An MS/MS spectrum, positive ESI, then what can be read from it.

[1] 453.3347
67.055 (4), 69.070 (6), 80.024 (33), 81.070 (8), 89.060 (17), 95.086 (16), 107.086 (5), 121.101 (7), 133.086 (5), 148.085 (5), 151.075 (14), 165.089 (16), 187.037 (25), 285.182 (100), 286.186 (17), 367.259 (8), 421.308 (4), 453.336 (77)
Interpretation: Low-mass fragments fit 107.086 C8H11+, 95.086 C7H11+, 89.060 C4H9O2+, 81.070 C6H9+, 69.070 C5H9+. No formula scored well. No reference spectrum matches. Eluted at 7.8 min.

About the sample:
Organism: Euphorbiaceae
Acquired on: Q-Exactive Plus
Preparation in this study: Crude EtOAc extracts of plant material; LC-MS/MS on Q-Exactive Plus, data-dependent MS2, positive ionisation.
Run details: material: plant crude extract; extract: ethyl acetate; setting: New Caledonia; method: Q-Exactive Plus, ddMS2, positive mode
Data set: New Caledonian Euphorbiaceae part2
Accession: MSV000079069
